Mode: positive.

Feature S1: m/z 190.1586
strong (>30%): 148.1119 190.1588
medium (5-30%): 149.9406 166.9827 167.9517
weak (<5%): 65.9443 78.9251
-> Ion formula probably C13H20N+. Elutes at 12.0 min.
Annotated peaks: 148.1119 C10H14N+ | 190.1588 C13H20N+ (precursor)

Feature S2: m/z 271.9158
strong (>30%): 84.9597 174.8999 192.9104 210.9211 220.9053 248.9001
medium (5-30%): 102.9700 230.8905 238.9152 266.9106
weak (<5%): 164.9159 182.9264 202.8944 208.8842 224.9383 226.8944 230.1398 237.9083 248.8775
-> Reads as inorganic or metal-containing ion. Elutes at 12.0 min.

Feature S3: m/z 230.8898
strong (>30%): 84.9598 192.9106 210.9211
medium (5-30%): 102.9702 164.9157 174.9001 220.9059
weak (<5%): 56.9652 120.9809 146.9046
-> Reads as inorganic or metal-containing ion. Elutes at 12.0 min.

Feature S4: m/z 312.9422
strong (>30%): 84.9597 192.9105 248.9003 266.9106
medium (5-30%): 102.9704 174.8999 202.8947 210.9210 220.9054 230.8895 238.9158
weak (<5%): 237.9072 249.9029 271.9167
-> Reads as inorganic or metal-containing ion. Elutes at 12.0 min.

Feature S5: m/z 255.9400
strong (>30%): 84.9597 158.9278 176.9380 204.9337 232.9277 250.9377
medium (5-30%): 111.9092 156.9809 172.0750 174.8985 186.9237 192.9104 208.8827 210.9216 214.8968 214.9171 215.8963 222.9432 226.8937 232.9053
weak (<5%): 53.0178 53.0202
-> Reads as inorganic or metal-containing ion. Elutes at 12.0 min.

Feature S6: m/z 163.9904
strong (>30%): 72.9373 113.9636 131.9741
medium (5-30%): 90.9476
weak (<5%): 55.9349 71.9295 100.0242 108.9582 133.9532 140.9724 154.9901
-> Reads as inorganic or metal-containing ion. Elutes at 12.0 min.

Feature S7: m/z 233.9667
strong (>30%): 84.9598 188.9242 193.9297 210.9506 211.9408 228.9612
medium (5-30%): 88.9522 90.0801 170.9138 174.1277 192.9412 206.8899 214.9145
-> Reads as inorganic or metal-containing ion. Elutes at 12.0 min.

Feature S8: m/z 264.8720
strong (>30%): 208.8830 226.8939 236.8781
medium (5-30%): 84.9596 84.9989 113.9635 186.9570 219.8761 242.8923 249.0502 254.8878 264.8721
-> Reads as inorganic or metal-containing ion. Elutes at 12.0 min.

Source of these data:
Organism or sample type: Rattus
Acquired on: Q Exactive
Study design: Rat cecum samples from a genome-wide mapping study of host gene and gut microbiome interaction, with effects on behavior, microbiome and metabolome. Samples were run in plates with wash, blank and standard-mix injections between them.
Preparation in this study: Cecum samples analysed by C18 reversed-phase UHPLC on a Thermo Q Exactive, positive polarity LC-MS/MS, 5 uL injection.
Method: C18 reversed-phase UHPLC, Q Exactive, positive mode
Material: standard mix
Run type: standard
Title: SEED - Rat Cecum
Keywords: SEED, CMI, rat, cecum
